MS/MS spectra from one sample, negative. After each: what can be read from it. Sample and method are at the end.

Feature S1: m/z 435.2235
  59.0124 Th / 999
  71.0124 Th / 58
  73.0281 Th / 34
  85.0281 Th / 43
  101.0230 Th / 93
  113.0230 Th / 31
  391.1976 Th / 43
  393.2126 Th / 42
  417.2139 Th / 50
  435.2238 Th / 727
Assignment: Tentative composition C20H35O10-. The call may need more than this one scan. Collision energy 27.5.

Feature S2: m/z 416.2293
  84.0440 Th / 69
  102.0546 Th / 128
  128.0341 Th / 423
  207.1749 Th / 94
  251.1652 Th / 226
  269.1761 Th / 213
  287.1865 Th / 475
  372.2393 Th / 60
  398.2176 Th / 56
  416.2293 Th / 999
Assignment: Losses from the precursor: CO2 to 372.2393, C5H7NO3 to 287.1865. Collision energy 27.5.

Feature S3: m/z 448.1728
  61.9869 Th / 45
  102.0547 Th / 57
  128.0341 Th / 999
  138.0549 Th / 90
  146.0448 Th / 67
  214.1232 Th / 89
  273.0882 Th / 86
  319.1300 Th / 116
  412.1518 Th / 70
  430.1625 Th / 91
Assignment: Ion C21H26N3O8-, likely [M-H]- of C21H27N3O8; structure open. Collision energy 27.5.

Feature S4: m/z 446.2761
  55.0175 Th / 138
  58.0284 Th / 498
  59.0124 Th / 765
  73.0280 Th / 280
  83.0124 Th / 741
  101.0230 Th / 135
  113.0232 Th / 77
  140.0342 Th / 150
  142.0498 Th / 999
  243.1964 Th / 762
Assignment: Ion C22H40NO8-, likely [M-H]- of C22H41NO8; structure open. Collision energy 27.5.

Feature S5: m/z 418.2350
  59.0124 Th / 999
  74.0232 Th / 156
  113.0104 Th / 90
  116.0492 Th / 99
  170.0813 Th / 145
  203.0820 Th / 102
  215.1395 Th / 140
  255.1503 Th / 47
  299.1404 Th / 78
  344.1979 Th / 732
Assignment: Tentative composition C22H32N3O5-. Estimated probability 0.78. Collision energy 27.5.
Assigned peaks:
m/z 255.1503 C16H19N2O-
m/z 299.1404 C17H19N2O3-
m/z 344.1979 C19H26N3O3-

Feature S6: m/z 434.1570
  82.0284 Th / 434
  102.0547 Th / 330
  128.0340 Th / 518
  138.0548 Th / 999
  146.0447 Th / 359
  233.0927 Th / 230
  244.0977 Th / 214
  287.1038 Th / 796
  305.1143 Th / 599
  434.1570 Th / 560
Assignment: Ion C20H24N3O8-, likely [M-H]- of C20H25N3O8; structure open. Collision energy 27.5.

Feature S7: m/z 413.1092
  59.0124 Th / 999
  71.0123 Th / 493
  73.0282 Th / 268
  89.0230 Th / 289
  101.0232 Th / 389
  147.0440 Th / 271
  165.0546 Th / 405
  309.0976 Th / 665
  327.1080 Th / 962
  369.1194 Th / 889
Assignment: Ion formula C18H21O11-; adduct and structure open. Collision energy 27.5.

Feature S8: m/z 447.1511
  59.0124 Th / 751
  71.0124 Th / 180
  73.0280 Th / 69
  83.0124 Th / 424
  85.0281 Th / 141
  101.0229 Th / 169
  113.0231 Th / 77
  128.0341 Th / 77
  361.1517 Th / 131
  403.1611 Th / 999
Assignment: Ion C19H27O12-, likely [M-H]- of C19H28O12; structure open. Collision energy 27.5.

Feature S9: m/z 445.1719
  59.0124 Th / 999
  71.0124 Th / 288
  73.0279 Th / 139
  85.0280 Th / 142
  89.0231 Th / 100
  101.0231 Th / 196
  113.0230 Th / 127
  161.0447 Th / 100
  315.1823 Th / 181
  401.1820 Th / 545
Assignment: Ion C20H29O11-, likely [M-H]- of C20H30O11; structure open. Collision energy 27.5.

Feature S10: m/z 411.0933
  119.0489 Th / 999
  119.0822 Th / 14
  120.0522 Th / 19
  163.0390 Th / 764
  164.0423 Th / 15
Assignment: Ion C18H19O11-, likely [M-H]- of C18H20O11; structure open. Collision energy 27.5.

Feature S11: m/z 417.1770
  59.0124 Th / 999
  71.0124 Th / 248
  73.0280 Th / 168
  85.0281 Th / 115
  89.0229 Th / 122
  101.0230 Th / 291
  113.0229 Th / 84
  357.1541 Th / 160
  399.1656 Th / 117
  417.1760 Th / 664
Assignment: Ranked ion formulas (unconfirmed): C20H25N4O6- (86% of fragment height). Collision energy 27.5.

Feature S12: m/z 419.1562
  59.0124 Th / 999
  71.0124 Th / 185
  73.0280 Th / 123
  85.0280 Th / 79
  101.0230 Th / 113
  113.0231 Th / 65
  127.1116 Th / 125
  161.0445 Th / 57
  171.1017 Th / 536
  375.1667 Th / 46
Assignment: Ranked ion formulas (unconfirmed): C20H24FN4O3S- (92% of fragment height). Top candidate: [M-H]- of C20H25FN4O3S. Under C20H24FN4O3S-: main product ions: 375.1667 C19H24FN4OS-, 161.0445 C7H10FOS-. Collision energy 27.5.

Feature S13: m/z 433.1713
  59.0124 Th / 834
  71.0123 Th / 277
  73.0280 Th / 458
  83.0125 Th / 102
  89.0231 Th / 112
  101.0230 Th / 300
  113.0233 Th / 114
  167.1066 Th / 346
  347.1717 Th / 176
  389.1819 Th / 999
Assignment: Losses from the precursor: CO2 to 389.1819, C3H2O3 to 347.1717. Collision energy 27.5.

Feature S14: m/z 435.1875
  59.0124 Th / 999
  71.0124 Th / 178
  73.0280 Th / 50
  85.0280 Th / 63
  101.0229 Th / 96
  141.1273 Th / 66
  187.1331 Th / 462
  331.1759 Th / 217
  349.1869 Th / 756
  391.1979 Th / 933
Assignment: Losses from the precursor: CO2 to 391.1979, C3H2O3 to 349.1869. Collision energy 27.5.

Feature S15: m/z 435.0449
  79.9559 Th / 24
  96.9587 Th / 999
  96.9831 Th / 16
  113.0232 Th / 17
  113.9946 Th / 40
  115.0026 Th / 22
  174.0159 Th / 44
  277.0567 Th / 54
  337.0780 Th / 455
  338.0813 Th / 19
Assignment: Tentative composition C12H19O15S-. Collision energy 27.5.

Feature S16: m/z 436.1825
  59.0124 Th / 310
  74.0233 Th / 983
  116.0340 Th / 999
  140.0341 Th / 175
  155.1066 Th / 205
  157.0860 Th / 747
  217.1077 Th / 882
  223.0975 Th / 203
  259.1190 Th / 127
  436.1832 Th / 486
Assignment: Tentative composition C18H30NO11-. Collision energy 27.5.

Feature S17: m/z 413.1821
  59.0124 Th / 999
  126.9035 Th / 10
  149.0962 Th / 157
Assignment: Tentative composition C20H29O9-. Collision energy 27.5.

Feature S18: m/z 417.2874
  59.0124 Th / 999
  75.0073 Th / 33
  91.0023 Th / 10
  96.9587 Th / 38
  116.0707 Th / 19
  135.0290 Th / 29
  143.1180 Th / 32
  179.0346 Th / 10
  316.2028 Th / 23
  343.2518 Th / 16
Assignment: Ranked ion formulas (unconfirmed): C23H37N4O3- (72% of fragment height). Collision energy 27.5.

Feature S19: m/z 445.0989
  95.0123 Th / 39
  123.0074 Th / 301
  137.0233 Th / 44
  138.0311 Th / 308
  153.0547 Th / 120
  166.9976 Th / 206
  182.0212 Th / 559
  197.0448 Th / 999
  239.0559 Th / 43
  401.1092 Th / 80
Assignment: Ion C18H21O13-, likely [M-H]- of C18H22O13; structure open. Collision energy 27.5.

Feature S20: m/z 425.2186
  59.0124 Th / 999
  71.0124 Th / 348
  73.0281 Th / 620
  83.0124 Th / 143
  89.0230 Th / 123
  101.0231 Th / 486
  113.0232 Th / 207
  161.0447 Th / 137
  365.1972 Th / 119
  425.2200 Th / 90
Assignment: Tentative composition C22H33O8-. Collision energy 27.5.

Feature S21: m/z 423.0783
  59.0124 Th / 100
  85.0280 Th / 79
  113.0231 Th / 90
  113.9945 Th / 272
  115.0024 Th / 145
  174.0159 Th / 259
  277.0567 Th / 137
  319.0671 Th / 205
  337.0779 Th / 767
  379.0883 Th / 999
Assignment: Losses from the precursor: CO2 to 379.0883, C3H2O3 to 337.0779. Collision energy 27.5.

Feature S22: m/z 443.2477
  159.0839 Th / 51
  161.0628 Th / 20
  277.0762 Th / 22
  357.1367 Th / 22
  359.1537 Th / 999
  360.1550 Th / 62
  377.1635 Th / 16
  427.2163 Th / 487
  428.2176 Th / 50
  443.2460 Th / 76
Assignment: Ranked ion formulas (unconfirmed): C23H39O6S- (60% of fragment height). Collision energy 27.5.

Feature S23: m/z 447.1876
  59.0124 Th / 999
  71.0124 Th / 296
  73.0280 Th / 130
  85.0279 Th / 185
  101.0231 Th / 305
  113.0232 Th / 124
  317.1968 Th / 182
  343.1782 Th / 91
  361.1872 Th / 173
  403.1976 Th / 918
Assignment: Losses from the precursor: CO2 to 403.1976, C3H2O3 to 361.1872. Collision energy 27.5.

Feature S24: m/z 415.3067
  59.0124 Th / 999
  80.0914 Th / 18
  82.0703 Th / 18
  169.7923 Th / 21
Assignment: Tentative composition C23H43O6-. Collision energy 27.5.

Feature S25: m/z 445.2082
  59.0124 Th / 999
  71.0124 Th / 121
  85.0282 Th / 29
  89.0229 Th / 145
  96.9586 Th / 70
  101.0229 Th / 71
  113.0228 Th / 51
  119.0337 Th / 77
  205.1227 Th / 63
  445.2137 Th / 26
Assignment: Tentative composition C21H33O10-. The call may need more than this one scan. Collision energy 27.5.

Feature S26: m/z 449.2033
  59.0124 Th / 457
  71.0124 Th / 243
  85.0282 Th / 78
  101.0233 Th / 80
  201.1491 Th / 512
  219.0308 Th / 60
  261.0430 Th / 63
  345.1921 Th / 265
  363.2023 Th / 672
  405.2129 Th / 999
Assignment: Tentative composition C20H33O11-. Estimated probability 0.64. Collision energy 27.5.
Assigned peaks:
m/z 201.1491 C11H21O3-
m/z 219.0308 C11H7O5-
m/z 345.1921 C17H29O7-
m/z 363.2023 C17H31O8-
m/z 405.2129 C19H33O9-

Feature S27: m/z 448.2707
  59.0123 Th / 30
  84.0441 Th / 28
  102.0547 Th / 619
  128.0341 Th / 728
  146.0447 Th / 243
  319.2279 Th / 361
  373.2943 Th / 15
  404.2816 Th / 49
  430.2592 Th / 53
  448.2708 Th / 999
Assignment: Ion formula C25H38NO6-; adduct and structure open. Collision energy 27.5.

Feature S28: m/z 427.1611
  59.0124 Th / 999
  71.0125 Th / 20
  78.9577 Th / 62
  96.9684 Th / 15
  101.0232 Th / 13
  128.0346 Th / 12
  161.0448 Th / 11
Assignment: Ion C20H27O10-, likely [M-H]- of C20H28O10; structure open. Collision energy 27.5.

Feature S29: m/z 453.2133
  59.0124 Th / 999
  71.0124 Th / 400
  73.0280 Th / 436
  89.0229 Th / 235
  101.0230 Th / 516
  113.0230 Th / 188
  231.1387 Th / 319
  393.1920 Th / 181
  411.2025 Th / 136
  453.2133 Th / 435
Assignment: Losses from the precursor: C2H2O to 411.2025, C2H4O2 to 393.1920. Collision energy 27.5.

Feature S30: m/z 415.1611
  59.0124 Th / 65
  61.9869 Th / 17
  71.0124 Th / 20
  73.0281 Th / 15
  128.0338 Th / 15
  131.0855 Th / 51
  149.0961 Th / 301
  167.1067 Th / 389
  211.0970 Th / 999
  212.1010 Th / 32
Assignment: Ion C19H27O10-, likely [M-H]- of C19H28O10; structure open. Collision energy 27.5.

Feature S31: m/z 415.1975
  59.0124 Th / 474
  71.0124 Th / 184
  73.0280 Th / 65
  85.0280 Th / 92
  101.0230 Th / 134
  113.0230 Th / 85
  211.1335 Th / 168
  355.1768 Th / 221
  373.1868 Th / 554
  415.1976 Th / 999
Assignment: Losses from the precursor: C2H2O to 373.1868, C2H4O2 to 355.1768. Collision energy 27.5.

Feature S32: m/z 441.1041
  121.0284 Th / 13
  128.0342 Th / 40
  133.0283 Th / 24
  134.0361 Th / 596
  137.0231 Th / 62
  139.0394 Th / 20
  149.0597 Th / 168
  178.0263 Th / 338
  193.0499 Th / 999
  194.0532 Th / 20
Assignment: Not annotated. Collision energy 27.5.

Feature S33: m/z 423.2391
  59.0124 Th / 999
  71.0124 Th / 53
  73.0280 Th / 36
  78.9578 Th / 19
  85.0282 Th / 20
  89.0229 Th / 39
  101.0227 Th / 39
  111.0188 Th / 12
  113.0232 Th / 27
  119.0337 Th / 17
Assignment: No confident match or formula. Collision energy 27.5.

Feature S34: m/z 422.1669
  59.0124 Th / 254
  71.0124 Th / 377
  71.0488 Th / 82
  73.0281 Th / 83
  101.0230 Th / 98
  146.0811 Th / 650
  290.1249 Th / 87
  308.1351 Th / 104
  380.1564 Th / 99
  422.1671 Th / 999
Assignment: Ion C17H28NO11-, likely [M-H]- of C17H29NO11; structure open. Collision energy 27.5.

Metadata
Organism listed for the study: Physcomitrium patens
Mass spectrometer: Q Exactive
Dataset: Reference metabolome of Physcomitrium patens, several tissues, redundant spectra removed
